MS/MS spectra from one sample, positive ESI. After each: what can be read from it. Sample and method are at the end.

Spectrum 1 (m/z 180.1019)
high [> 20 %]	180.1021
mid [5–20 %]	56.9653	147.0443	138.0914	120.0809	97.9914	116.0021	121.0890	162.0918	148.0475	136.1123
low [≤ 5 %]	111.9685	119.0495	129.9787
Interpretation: Ion formula C10H14NO2+; adduct and structure open. RT = 226 s

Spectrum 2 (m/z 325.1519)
high [> 20 %]	202.0840 [C10H13NNaO2+ (C7H9NO lost)]	325.1540 [precursor]
mid [5–20 %]	146.0578 [C7H9NNaO+ (C10H13NO2 lost)]	251.1797	281.1628 [C16H22N2NaO+ (CO2 lost)]
low [≤ 5 %]	81.0702 [C6H9+]	157.1018 [C12H13+ (C5H9N2NaO3 lost)]	84.0811 [C5H10N+]	145.1015 [C11H13+ (C6H9N2NaO3 lost)]	93.0700	184.0726	86.0966	119.0854	95.0855
Interpretation: Ion formula probably C17H22N2NaO3+. RT = 211 s

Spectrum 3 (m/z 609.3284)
high [> 20 %]	344.1731 [C19H24N2O4+•]	343.1658 [C19H23N2O4+]	86.0966 [C5H12N+]	609.3302 [precursor]
mid [5–20 %]	70.0655 [C4H8N+]	345.1774	120.0808 [C8H10N+]	180.1024 [C10H14NO2+]	136.0760 [C8H10NO+]	72.0812 [C4H10N+]	84.0812 [C5H10N+]	285.1600 [C17H21N2O2+]
low [≤ 5 %]	129.1024 [C6H13N2O+]	484.2434 [C26H34N3O6+ (C7H11NO lost)]
Interpretation: Ion formula probably C33H45N4O7+. RT = 206 s

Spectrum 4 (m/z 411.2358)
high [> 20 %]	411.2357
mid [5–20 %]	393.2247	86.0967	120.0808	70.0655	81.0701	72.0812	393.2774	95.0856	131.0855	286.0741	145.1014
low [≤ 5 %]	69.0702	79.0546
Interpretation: Candidate ion formulas, none certain: C17H35N2O9+ 0.17. Mass differences fit H2O to 393.2247. By mass alone: 145.1014 C11H13+, 131.0855 C10H11+, 120.0808 C8H10N+, 95.0856 C7H11+, 86.0967 C5H12N+, 81.0701 C6H9+, 79.0546 C6H7+, 72.0812 C4H10N+, 70.0655 C4H8N+, 69.0702 C5H9+. Commonly read as 120.0808 (phenylalanine immonium), 86.0967 (leucine or isoleucine immonium), 70.0655 (proline immonium), though other structures fit. RT = 217 s

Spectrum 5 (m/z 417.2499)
high [> 20 %]	258.1599 [C15H20N3O+ (C7H13NO3 lost)]	159.0918 [C10H11N2+]	241.1337 [C15H17N2O+ (C7H16N2O3 lost)]	186.1278 [C13H16N+]	170.0602 [C11H8NO+]	130.0652 [C9H8N+]	286.1546 [C16H20N3O2+ (C6H13NO2 lost)]	187.0867 [C11H11N2O+]	86.0965 [C5H12N+]	213.1389 [C14H17N2+]
mid [5–20 %]	72.0811 [C4H10N+]	132.0809 [C9H10N+]	269.1280 [C16H17N2O2+ (C6H16N2O2 lost)]	196.1123 [C14H14N+]
Interpretation: [M+H]+ of C22H32N4O4; a weak lead is CCC(C)C(NC(=O)C(NC(=O)C(N)Cc1c[nH]c2ccccc12)C(C)C)C(=O)O or something close to it. RT = 203 s.
Structure candidates for C22H32N4O4 [M+H]+, most likely first: 0.37 CCC(C)C(NC(=O)C(NC(=O)C(N)Cc1c[nH]c2ccccc12)C(C)C)C(=O)O; 0.17 CC(C)CC(NC(=O)C(NC(=O)C(N)Cc1c[nH]c2ccccc12)C(C)C)C(=O)O; 0.46 none of these

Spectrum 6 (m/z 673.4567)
high [> 20 %]	129.1387 [C7H17N2+]	112.1122 [C7H14N+]	86.0966 [C5H12N+]	593.5004 [C34H65N4O4+ (SO3 lost)]	575.4908 [C34H63N4O3+ (H2O4S lost)]
mid [5–20 %]	344.1729	341.1479	70.0655 [C4H8N+]	120.0810 [C8H10N+]	501.4053 [C31H53N2O3+ (C3H12N2O4S lost)]	72.0812 [C4H10N+]	84.0809 [C5H10N+]	519.4170	343.1655
Interpretation: Ion formula probably C34H65N4O7S+. RT = 209 s

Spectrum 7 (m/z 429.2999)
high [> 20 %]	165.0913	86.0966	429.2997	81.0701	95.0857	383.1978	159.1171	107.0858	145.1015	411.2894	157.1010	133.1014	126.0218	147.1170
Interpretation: Mass differences fit H2O to 411.2894. By mass alone: 159.1171 C12H15+, 157.1010 C12H13+, 147.1170 C11H15+, 145.1015 C11H13+, 133.1014 C10H13+, 107.0858 C8H11+, 95.0857 C7H11+, 86.0966 C5H12N+, 81.0701 C6H9+. Commonly read as 86.0966 (leucine or isoleucine immonium), though other structures fit. RT = 214 s

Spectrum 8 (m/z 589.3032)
high [> 20 %]	86.0967 [C5H12N+]	297.1596 [C18H21N2O2+]	180.1019 [C10H14NO2+]	70.0655 [C4H8N+]	465.2254 [C28H33O6+ (C5H8N4 lost)]	271.1436 [C16H19N2O2+]	589.3052 [precursor]	421.2351	464.2176 [C26H30N3O5+ (C7H11NO lost)]	72.0811 [C4H10N+]	120.0812 [C8H10N+]	285.1237 [C16H17N2O3+]	84.0810 [C5H10N+]	406.2122 [C24H28N3O3+ (C9H13NO3 lost)]
Interpretation: Ion formula probably C33H41N4O6+. RT = 220 s.
Structure candidates for C33H40N4O6 [M+H]+, most likely first: 0.14 C=CC1=C(C)C(CC2=NC(=Cc3[nH]c(CC4NC(=O)C(C)=C4CC)c(C)c3CCC(=O)O)C(CCC(=O)O)=C2C)NC1=O; 0.86 none of these

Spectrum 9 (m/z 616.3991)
high [> 20 %]	518.4323 [C31H56N3O3+ (H2O4S lost)]	536.4429 [C31H58N3O4+ (SO3 lost)]	72.0812 [C4H10N+]	519.4321
mid [5–20 %]	537.4459	86.0966 [C5H12N+]	501.4058 [C28H57N2O3S+ (C3HNO4 lost)]	70.0655 [C4H8N+]	412.3217	394.3106 [C19H44N3O3S+]	169.0975 [C8H13N2O2+]	430.3319 [C27H44NO3+ (C4H14N2O4S lost)]
low [≤ 5 %]	483.3954 [C28H55N2O2S+ (C3H3NO5 lost)]	120.0807 [C8H10N+]
Interpretation: C31H58N3O7S+; most likely C31H57N3O7S as [M+H]+. No structure assigned. RT = 223 s.
Structure candidates for C31H57N3O7S [M+H]+, most likely first: 0.07 CC(CCC(=O)NCCCCNCCCN)C1CCC2C3C(O)CC4CC(OS(=O)(=O)O)CCC4(C)C3CC(O)C12C (in silico); 0.07 CC(CCC(=O)NCCCNCCCCN)C1CCC2C3C(O)CC4CC(OS(=O)(=O)O)CCC4(C)C3CC(O)C12C (in silico); 0.86 none of these

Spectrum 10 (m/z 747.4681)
high [> 20 %]	329.2112 [C21H29O3+]	253.1952 [C19H25+]	254.2027 [C19H26+•]
mid [5–20 %]	147.1170 [C11H15+]	233.1175 [C14H17O3+]	347.2222 [C21H31O4+]	283.2054 [C20H27O+]	311.2006 [C21H27O2+]	159.1169 [C12H15+]	330.2149	145.1013 [C11H13+]	265.1951 [C20H25+]	86.0966	161.1327 [C12H17+]
Interpretation: Ion formula probably C42H67O11+. RT = 213 s

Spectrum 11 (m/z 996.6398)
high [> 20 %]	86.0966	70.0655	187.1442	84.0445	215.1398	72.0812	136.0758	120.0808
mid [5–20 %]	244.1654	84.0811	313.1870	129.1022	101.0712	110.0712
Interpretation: By mass alone: 120.0808 C8H10N+, 101.0712 C4H9N2O+, 86.0966 C5H12N+, 84.0811 C5H10N+, 84.0445 C4H6NO+, 72.0812 C4H10N+, 70.0655 C4H8N+. Commonly read as 120.0808 (phenylalanine immonium), 86.0966 (leucine or isoleucine immonium), 84.0811 (lysine or pipecolate immonium), though other structures fit. RT = 217 s

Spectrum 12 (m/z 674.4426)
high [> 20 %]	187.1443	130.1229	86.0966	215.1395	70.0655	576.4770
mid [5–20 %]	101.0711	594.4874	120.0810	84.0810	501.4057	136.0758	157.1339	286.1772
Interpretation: Mass differences fit SO3 to 594.4874. By mass alone: 120.0810 C8H10N+, 101.0711 C4H9N2O+, 86.0966 C5H12N+, 84.0810 C5H10N+, 70.0655 C4H8N+. Commonly read as 86.0966 (leucine or isoleucine immonium), 70.0655 (proline immonium), though other structures fit. RT = 224 s

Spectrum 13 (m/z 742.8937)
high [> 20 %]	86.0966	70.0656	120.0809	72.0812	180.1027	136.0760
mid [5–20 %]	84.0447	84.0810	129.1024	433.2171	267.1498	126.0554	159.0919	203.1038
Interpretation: By mass alone: 159.0919 C10H11N2+, 136.0760 C8H10NO+, 126.0554 C6H8NO2+, 120.0809 C8H10N+, 86.0966 C5H12N+, 84.0810 C5H10N+, 84.0447 C4H6NO+, 72.0812 C4H10N+, 70.0656 C4H8N+. Commonly read as 136.0760 (tyrosine immonium), 120.0809 (phenylalanine immonium), 86.0966 (leucine or isoleucine immonium), though other structures fit. RT = 218 s

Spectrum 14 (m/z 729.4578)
high [> 20 %]	329.2113 [C21H29O3+]	253.1952 [C19H25+]	254.2027 [C19H26+•]	147.1171 [C11H15+]
mid [5–20 %]	233.1176 [C14H17O3+]	283.2054 [C20H27O+]	145.1014 [C11H13+]	311.2000 [C21H27O2+]	159.1172 [C12H15+]	265.1951 [C20H25+]	330.2144	347.2221 [C21H31O4+]	255.2091	86.0966
Interpretation: Ion formula probably C42H65O10+. RT = 213 s

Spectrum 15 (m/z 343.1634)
high [> 20 %]	202.0840 [C10H13NNaO2+ (C7H11NO2 lost)]	325.1523 [C17H22N2NaO3+ (H2O lost)]
mid [5–20 %]	146.0578 [C7H9NNaO+ (C10H15NO3 lost)]	281.1625 [C16H22N2NaO+ (CH2O3 lost)]	203.0872
low [≤ 5 %]	326.1557	184.0736	86.0966	84.0811	218.0748	343.1586	325.2158	70.0655	130.0863
Interpretation: Ion formula probably C17H24N2NaO4+. This ion alone may not settle the call. RT = 210 s

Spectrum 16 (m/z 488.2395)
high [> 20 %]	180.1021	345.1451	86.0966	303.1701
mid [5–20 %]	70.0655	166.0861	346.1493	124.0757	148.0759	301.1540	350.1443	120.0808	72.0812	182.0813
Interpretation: Candidate ion formulas, none certain: C25H34N3O7+ 0.52. Top candidate: [M+H]+ of C25H33N3O7. If C25H34N3O7+: main product ions: 345.1451 C18H21N2O5+, 303.1701 C17H23N2O3+, 301.1540 C17H21N2O3+, 182.0813 C9H12NO3+, 180.1021 C10H14NO2+, 166.0861 C9H12NO2+, 148.0759 C9H10NO+, 124.0757 C7H10NO+, 120.0808 C8H10N+, 86.0966 C5H12N+, 72.0812 C4H10N+, 70.0655 C4H8N+. RT = 214 s

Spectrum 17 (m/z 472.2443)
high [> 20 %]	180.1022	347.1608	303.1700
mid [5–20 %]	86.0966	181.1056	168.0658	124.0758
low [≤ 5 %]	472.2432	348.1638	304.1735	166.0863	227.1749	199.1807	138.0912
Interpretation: Candidate ion formulas, none certain: C25H34N3O6+ 0.28. By mass alone: 86.0966 C5H12N+. RT = 224 s

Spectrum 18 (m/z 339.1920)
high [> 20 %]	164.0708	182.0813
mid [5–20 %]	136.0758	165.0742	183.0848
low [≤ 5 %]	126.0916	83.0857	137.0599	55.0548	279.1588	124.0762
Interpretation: Candidate ion formulas, none certain: C17H27N2O5+ 0.49. RT = 200 s

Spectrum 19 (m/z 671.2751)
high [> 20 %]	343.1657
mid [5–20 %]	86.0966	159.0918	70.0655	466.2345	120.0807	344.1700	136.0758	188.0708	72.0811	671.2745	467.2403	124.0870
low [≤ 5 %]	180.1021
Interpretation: By mass alone: 159.0918 C10H11N2+, 120.0807 C8H10N+, 86.0966 C5H12N+, 72.0811 C4H10N+, 70.0655 C4H8N+. Commonly read as 159.0918 (tryptophan immonium), 86.0966 (leucine or isoleucine immonium), though other structures fit. RT = 197 s

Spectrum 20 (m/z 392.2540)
high [> 20 %]	86.0965 [C5H12N+]	120.0809 [C8H10N+]	199.1806 [C11H23N2O+ (C10H11NO3 lost)]
mid [5–20 %]	233.1651 [C14H21N2O+ (C7H13NO3 lost)]	149.0234 [C8H5O3+]	279.1698 [C15H23N2O3+ (C6H11NO lost)]	227.1758 [C12H23N2O2+ (C9H11NO2 lost)]	70.0655 [C4H8N+]	261.1596 [C15H21N2O2+ (C6H13NO2 lost)]	166.0867 [C9H12NO2+]
low [≤ 5 %]	110.0714 [C5H8N3+]	72.0811	87.0997	69.0701
Interpretation: [M+H]+ of C21H33N3O4; a weak lead is Leu-Ile-Phe, CCC(C)C(NC(=O)C(N)CC(C)C)C(=O)NC(Cc1ccccc1)C(=O)O or something close to it. Likely class: Polypeptides. RT = 200 s.
Structure candidates for C21H33N3O4 [M+H]+, most likely first: 0.14 Leu-Leu-Phe, CC(C)CC(N)C(=O)NC(CC(C)C)C(=O)NC(Cc1ccccc1)C(=O)O; 0.05 Ile-Leu-Phe, CCC(C)C(N)C(=O)NC(CC(C)C)C(=O)NC(Cc1ccccc1)C(=O)O; 0.04 Ile-Ile-Phe, CCC(C)C(N)C(=O)NC(C(=O)NC(Cc1ccccc1)C(=O)O)C(C)CC; 0.03 Leu-Ile-Phe, CCC(C)C(NC(=O)C(N)CC(C)C)C(=O)NC(Cc1ccccc1)C(=O)O; 0.74 none of these

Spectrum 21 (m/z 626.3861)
high [> 20 %]	212.1031 [C9H14N3O3+]	86.0965 [C5H12N+]	70.0655 [C4H8N+]	297.1919	325.1868	155.0815 [C7H11N2O2+]	72.0811 [C4H10N+]	438.2713 [C21H36N5O5+ (C8H16N2O3 lost)]
mid [5–20 %]	120.0809 [C8H10N+]	410.2760	626.3929 [precursor]	136.0760 [C8H10NO+]	129.1023 [C6H13N2O+]	344.1739
Interpretation: [M+H]+ of C29H51N7O8; a weak lead is CCC(C)C(NC(=O)CNC(=O)C(CC(C)C)NC(=O)C1CCCN1)C(=O)NC(C(=O)NCC(=O)NCC(=O)O)C(C)CC or something close to it. RT = 198 s

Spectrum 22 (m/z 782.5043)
high [> 20 %]	329.2111 [C21H29O3+]	347.2221 [C21H31O4+]	253.1950 [C19H25+]	254.2028 [C19H26+•]
mid [5–20 %]	271.2058 [C19H27O+]	400.2702 [C21H38NO6+]	161.1330 [C12H17+]	86.0967 [C5H12N+]	283.2055 [C20H27O+]	311.1998 [C21H27O2+]	70.0655 [C4H8N+]	330.2149	365.2339 [C21H33O5+]	255.2095 [C19H27+]
Interpretation: Ion formula probably C42H72NO12+. This ion alone may not settle the call. RT = 214 s

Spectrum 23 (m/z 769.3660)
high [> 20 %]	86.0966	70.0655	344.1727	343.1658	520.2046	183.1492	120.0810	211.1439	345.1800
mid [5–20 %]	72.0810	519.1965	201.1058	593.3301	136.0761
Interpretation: By mass alone: 136.0761 C8H10NO+, 120.0810 C8H10N+, 86.0966 C5H12N+, 72.0810 C4H10N+, 70.0655 C4H8N+. Commonly read as 120.0810 (phenylalanine immonium), 86.0966 (leucine or isoleucine immonium), 70.0655 (proline immonium), though other structures fit. RT = 217 s

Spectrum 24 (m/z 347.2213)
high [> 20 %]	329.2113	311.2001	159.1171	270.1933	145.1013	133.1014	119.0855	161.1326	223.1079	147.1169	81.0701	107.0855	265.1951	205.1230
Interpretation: Mass differences fit H2O to 329.2113, 2 H2O to 311.2001. By mass alone: 161.1326 C12H17+, 159.1171 C12H15+, 147.1169 C11H15+, 145.1013 C11H13+, 133.1014 C10H13+, 119.0855 C9H11+, 107.0855 C8H11+, 81.0701 C6H9+. RT = 205 s

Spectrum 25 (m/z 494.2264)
high [> 20 %]	202.0841 [C10H13NNaO2+]	494.2263 [precursor]
mid [5–20 %]	86.0966 [C5H12N+]	369.1415 [C18H22N2NaO5+ (C7H11NO lost)]	147.0656 [C6H11O4+]	325.1527 [C17H22N2NaO3+ (C8H11NO3 lost)]	180.1024 [C10H14NO2+]	184.0733 [C10H11NNaO+]	313.1525 [C16H22N2NaO3+ (C9H11NO3 lost)]	203.0875	146.0580 [C7H9NNaO+]
low [≤ 5 %]	191.0555 [C7H11O6+]	126.0219	72.0812
Interpretation: Ion formula probably C25H33N3NaO6+. This ion alone may not settle the call. RT = 226 s

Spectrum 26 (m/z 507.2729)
high [> 20 %]	507.2733 [precursor]	126.0221 [C2H8NO3S+]	85.0286 [C4H5O2+]	382.2592 [C21H36NO5+ (C2H7NO3S lost)]	221.1539 [C14H21O2+]	86.0967 [C5H12N+]	60.0813 [C3H10N+]	144.1022 [C7H14NO2+]	175.1486 [C13H19+]	119.0857 [C9H11+]	203.1437 [C14H19O+]	95.0856 [C7H11+]	185.1325 [C14H17+]
mid [5–20 %]	70.0656 [C4H8N+]
Interpretation: C23H43N2O8S+; most likely C23H42N2O8S as [M+H]+. No structure assigned. RT = 223 s.
Structure candidates for C23H42N2O8S [M+H]+, most likely first: 0.11 C[N+](C)(C)CC(CC(=O)[O-])OC(=O)CCCCCCCC=CCCCC(=O)NCCS(=O)(=O)O (in silico); 0.89 none of these

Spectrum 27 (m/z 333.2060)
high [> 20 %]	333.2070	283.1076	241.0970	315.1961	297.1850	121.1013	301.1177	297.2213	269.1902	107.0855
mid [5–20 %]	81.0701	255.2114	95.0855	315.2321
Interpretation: Mass differences fit H2O to 315.1961, 2 H2O to 297.1850, CH2O2 + H2O to 269.1902. By mass alone: 121.1013 C9H13+, 107.0855 C8H11+, 95.0855 C7H11+, 81.0701 C6H9+. RT = 198 s

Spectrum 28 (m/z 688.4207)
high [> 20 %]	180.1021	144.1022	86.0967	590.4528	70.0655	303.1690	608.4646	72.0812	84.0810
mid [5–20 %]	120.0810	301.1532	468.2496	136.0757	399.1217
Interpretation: Mass differences fit SO3 to 608.4646. By mass alone: 120.0810 C8H10N+, 86.0967 C5H12N+, 84.0810 C5H10N+, 72.0812 C4H10N+, 70.0655 C4H8N+. Commonly read as 120.0810 (phenylalanine immonium), 86.0967 (leucine or isoleucine immonium), 84.0810 (lysine or pipecolate immonium), though other structures fit. RT = 225 s

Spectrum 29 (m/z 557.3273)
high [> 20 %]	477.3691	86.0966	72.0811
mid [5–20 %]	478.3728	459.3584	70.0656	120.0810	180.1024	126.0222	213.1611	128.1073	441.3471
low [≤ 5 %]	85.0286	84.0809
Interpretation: Mass differences fit SO3 to 477.3691. By mass alone: 120.0810 C8H10N+, 86.0966 C5H12N+, 72.0811 C4H10N+, 70.0656 C4H8N+. Commonly read as 86.0966 (leucine or isoleucine immonium), though other structures fit. RT = 225 s
